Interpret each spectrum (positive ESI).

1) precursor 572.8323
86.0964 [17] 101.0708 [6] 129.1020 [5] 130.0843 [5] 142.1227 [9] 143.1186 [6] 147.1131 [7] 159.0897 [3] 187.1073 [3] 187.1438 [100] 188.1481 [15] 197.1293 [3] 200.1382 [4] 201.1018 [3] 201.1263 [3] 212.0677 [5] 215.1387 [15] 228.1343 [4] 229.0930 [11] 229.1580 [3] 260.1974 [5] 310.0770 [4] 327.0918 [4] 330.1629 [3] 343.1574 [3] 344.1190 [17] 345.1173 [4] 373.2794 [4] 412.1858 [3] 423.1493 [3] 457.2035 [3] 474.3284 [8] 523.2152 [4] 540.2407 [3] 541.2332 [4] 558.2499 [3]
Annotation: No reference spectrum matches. No formula scored well. Small ions: 147.1131 C6H15N2O2+, 142.1227 C8H16NO+, 129.1020 C6H13N2O+, 101.0708 C4H9N2O+, 86.0964 C5H12N+. Retention time: 3.5 min.

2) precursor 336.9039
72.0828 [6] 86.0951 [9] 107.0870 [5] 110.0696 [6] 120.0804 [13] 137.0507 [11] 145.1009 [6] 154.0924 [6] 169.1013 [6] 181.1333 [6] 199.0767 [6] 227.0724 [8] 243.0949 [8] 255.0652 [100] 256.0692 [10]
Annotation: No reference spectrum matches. No formula scored well. Small ions: 120.0804 C8H10N+. Retention time: 3.5 min.

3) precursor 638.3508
86.0969 [65] [C5H12N+] 116.0711 [13] [C5H10NO2+] 120.0809 [21] [C8H10N+] 129.1025 [38] [C6H13N2O+] 141.1028 [8] [C7H13N2O+] 143.0798 [6] 153.1012 [6] 171.1156 [6] 173.0924 [12] [C7H13N2O3+] 175.0382 [8] [C10H7O3+] 184.0780 [9] 187.1115 [9] [C13H15O+] 198.1265 [12] 199.1808 [100] [C11H23N2O+] 202.0874 [8] 207.0669 [27] [C12H7N4+] 212.1023 [15] [C9H14N3O3+] 215.1400 [12] [C10H19N2O3+] 216.1367 [20] 227.1759 [49] [C12H23N2O2+] 228.1795 [6] 231.1125 [15] [C13H15N2O2+] 243.1339 [19] [C11H19N2O4+] 249.1221 [14] [C11H15N5O2+•] 259.1066 [10] 262.1213 [12] [C16H14N4+•] 277.1210 [8] 312.1737 [9] [C23H22N+] 313.1506 [20] 330.1738 [8] [C8H24N7O7+] 356.2173 [14] [C17H30N3O5+] 391.1661 [6] 427.2206 [7] 444.2461 [27] [C19H34N5O7+] 572.3472 [7] 573.3087 [6]
Annotation: Likely formula C29H47N7O9 ([M+H]+, ion C29H48N7O9+). This scan alone may not settle the call. (p = 0.89). Retention time: 3.5 min.
Candidates for C29H47N7O9 [M+H]+, with the chance of each: CCC(C)C(NC(=O)C1CCCN1C(=O)CNC(=O)C(NC(=O)C1CCCN1C(=O)C1CCCN1C(=O)CN)C(C)O)C(=O)O (in silico) (0.06) | CC(C)CC(NC(=O)C1CCCN1C(=O)CNC(=O)C(NC(=O)C1CCCN1C(=O)C1CCCN1C(=O)CN)C(C)O)C(=O)O (in silico) (0.04) | something else (0.90)

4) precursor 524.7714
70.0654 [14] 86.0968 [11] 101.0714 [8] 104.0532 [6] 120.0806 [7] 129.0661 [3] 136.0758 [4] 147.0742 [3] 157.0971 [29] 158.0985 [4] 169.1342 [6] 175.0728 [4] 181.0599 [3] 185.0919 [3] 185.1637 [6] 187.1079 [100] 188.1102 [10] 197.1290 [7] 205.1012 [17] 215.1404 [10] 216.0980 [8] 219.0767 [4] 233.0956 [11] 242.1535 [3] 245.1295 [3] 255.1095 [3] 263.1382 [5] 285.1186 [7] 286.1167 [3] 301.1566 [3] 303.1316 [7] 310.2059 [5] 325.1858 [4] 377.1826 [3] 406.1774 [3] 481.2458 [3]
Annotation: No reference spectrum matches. No formula scored well. Small ions: 169.1342 C9H17N2O+, 157.0971 C7H13N2O2+, 120.0806 C8H10N+, 101.0714 C4H9N2O+, 86.0968 C5H12N+, 70.0654 C4H8N+. Retention time: 3.5 min.

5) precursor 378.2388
70.0665 [4] 72.0822 [35] 86.0963 [100] [C5H12N+] 120.0807 [56] [C8H10N+] 121.0750 [4] 126.0233 [7] 166.0866 [22] [C9H12NO2+] 172.1157 [4] 185.1642 [65] [C10H21N2O+] 186.1684 [12] 187.0267 [5] 188.0895 [4] 213.1576 [8] 279.1705 [19] [C15H23N2O3+ (C5H9NO lost)] 297.1259 [5]
Annotation: Tentatively Val-Ile-Phe, CCC(C)C(NC(=O)C(N)C(C)C)C(=O)NC(Cc1ccccc1)C(=O)O or a related isomer (C20H31N3O4, [M+H]+). (p = 0.52). Retention time: 3.6 min.
Candidates for C20H31N3O4 [M+H]+, with the chance of each: Val-Leu-Phe, CC(C)CC(NC(=O)C(N)C(C)C)C(=O)NC(Cc1ccccc1)C(=O)O (0.19) | Val-Ile-Phe, CCC(C)C(NC(=O)C(N)C(C)C)C(=O)NC(Cc1ccccc1)C(=O)O (0.08) | something else (0.73)

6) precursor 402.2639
86.0970 [2] [C5H12N+] 115.9586 [1] 120.0796 [2] 129.1058 [1] 136.0746 [1] 143.1170 [2] 148.0039 [1] 167.0699 [1] [C9H11O3+] 201.0576 [1] 226.1534 [1] 231.1670 [1] 244.1691 [3] [C16H22NO+] 283.0610 [3] 322.2511 [3] [C20H34O3+•] 324.2309 [1] 325.2376 [1] [C19H33O4+ (C5H3N lost)] 330.2055 [2] [C20H28NO3+ (C4H8O lost)] 331.2114 [1] 340.2648 [10] [C23H34NO+ (CH2O3 lost)] 341.2619 [2] 367.2527 [1] 384.2530 [21] [C24H34NO3+ (H2O lost)] 385.2522 [8] 402.2650 [100] [C24H36NO4+ precursor]
Annotation: Likely formula C24H35NO4 ([M+H]+, ion C24H36NO4+). (p = 0.84). Retention time: 3.6 min.

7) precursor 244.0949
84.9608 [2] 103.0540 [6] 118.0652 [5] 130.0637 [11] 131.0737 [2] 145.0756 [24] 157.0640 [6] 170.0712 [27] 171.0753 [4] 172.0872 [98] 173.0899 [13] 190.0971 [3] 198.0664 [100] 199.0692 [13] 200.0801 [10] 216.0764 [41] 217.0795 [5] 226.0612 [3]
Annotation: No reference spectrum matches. No formula scored well. Small ions: 172.0872 C10H10N3+, 170.0712 C10H8N3+, 118.0652 C8H8N+, 103.0540 C8H7+. Retention time: 3.6 min.

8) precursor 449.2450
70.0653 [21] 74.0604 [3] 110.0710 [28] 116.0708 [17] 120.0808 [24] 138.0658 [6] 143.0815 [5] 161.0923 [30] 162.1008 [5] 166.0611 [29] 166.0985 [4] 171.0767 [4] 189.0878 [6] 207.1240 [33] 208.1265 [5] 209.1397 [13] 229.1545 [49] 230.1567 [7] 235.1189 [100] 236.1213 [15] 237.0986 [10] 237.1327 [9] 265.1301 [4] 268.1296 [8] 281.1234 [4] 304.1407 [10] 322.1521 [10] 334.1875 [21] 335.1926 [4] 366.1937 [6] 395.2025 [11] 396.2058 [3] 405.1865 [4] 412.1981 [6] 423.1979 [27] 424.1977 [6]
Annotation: Reads as magnesium adduct ion (MgC17H37N4O8+). (p = 0.81). Retention time: 3.6 min.

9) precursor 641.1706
86.0965 [2] 167.0705 [29] [C9H11O3+] 168.0763 [2] 177.0556 [2] 181.0498 [100] [C9H9O4+] 182.0536 [11] 185.1294 [5] 200.1391 [3] 209.0814 [24] [C11H13O4+] 210.0847 [3] 242.1497 [5] 298.2126 [4] 426.2679 [2]
Annotation: Best ion formula, uncertain: C28H33O17+. (p = 0.67). Retention time: 3.7 min.

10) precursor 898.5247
126.0551 [3] 155.0818 [3] 157.0940 [3] 171.1107 [4] 173.0935 [3] 195.1115 [2] 199.1067 [3] 296.1616 [4] 323.1772 [3] 339.1636 [3] 341.1834 [8] [C16H21N8O+] 359.1933 [2] 383.2077 [2] 409.2433 [8] 410.2428 [2] 413.2082 [2] 438.2323 [4] 443.2867 [5] 456.2558 [2] 496.2787 [5] 522.3314 [8] 540.3403 [100] 541.3416 [28] 542.3506 [6] [C21H48N7O9+] 597.3218 [3] 627.3684 [11] 628.3781 [4] 654.3475 [2] 655.3439 [3] 728.4297 [2] 749.4105 [5] 750.4116 [4] 767.4313 [14] 768.4418 [4] 880.5218 [3] 898.5228 [28] [C41H72N9O13+ precursor]
Annotation: Best ion formula, uncertain: C41H72N9O13+. (p = 0.57). Retention time: 3.7 min.

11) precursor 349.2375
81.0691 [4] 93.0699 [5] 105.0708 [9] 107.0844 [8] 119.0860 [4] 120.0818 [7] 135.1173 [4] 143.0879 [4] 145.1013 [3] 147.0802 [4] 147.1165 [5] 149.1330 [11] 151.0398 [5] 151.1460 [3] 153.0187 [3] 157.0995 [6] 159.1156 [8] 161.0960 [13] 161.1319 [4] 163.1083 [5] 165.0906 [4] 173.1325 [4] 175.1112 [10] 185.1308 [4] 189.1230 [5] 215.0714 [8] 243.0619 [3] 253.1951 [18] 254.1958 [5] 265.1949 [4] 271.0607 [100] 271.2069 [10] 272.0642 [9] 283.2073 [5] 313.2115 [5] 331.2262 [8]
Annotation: The ion is C21H33O4+. This scan alone may not settle the call. Much of the strong signal is not assigned to this ion. Retention time: 3.8 min.

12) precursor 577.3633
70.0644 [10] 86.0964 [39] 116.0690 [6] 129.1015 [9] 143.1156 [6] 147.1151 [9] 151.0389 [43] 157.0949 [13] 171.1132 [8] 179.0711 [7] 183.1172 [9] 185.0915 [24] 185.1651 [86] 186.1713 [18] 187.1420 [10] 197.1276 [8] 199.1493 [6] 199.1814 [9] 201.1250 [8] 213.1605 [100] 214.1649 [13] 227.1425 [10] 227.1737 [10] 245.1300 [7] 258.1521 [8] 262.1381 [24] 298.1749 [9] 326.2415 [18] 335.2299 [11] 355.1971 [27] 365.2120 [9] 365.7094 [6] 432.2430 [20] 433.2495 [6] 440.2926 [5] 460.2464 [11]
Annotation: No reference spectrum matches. No formula scored well. Small ions: 171.1132 C8H15N2O2+, 86.0964 C5H12N+. Retention time: 3.9 min.

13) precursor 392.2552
86.0967 [24] [C5H12N+] 91.0563 [2] 120.0810 [100] [C8H10N+] 121.0854 [6] 149.0215 [3] 158.0946 [2] 186.0779 [3] 233.1626 [13] 234.1673 [3] 245.1881 [4] 261.1575 [3] 297.0974 [3] 315.0218 [4]
Annotation: Tentatively Phe-Leu-Ile, CCC(C)C(NC(=O)C(CC(C)C)NC(=O)C(N)Cc1ccccc1)C(=O)O or a related isomer (C21H33N3O4, [M+H]+). Class: Polypeptides. (p = 0.52). Retention time: 3.9 min.

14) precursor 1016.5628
173.0925 [17] [C7H13N2O3+] 187.1466 [15] 215.1400 [14] [C10H19N2O3+] 229.0867 [12] [C14H13O3+] 327.0963 [12] 329.1852 [11] [C19H25N2O3+] 330.1805 [12] [C18H24N3O3+] 344.1204 [69] 443.2236 [13] 457.2023 [29] 540.2446 [39] 541.2358 [25] 558.2527 [100] 559.2536 [15] 624.2720 [10] 626.3202 [11] 636.3052 [15] 643.3537 [11] 653.3325 [31] [C21H49N8O15+] 654.3126 [20] [C32H48NO13+] 671.3384 [45] 672.3399 [10] 737.3436 [20] 738.3535 [10] 754.3720 [27] 755.3672 [17] 772.3831 [19] [C32H54N9O13+] 773.3887 [17] [C29H57N8O16+] 849.4561 [13] [C36H65N8O15+] 850.4348 [19] 867.4565 [34] [C38H63N10O13+] 868.4454 [36] 885.4761 [31] [C34H67N11O16+•] 886.4709 [25] 998.5562 [12] 1016.5589 [88] [C44H78N11O16+ precursor]
Annotation: Best ion formula, uncertain: C44H78N11O16+. (p = 0.65). Retention time: 3.9 min.

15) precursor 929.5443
70.0649 [8] [C4H8N+] 86.0973 [5] [C5H12N+] 115.0859 [4] [C5H11N2O+] 173.0888 [5] 185.1658 [9] [C10H21N2O+] 189.0896 [6] 194.0949 [4] 213.1594 [22] [C11H21N2O2+] 214.1628 [4] 226.1184 [33] [C10H16N3O3+] 227.1024 [7] [C10H15N2O4+] 230.1145 [8] 310.2163 [6] [C21H28NO+] 326.2445 [19] [C17H32N3O3+] 327.2501 [9] 340.1620 [8] 343.1977 [5] 408.1732 [4] 425.3148 [13] [C23H37N8+] 488.2126 [15] 505.2392 [100] 506.2449 [39] 507.2508 [5] 587.2764 [5] [C23H39N8O10+] 604.3015 [8] [C34H42N3O7+] 890.5330 [4] [C43H72N9O11+ (C2HN lost)] 929.5411 [18] [C45H73N10O11+ precursor]
Annotation: Likely formula C45H72N10O11 ([M+H]+, ion C45H73N10O11+). (p = 0.72). Retention time: 3.9 min.

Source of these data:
Organism or sample type: Acinonyx jubatus
Instrument: maXis
Preparation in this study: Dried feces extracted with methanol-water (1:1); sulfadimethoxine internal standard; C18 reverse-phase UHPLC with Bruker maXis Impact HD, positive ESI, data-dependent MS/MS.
Sample metadata: material: feces; health: healthy; method: C18 positive ESI maXis; time: DAY 46
Study: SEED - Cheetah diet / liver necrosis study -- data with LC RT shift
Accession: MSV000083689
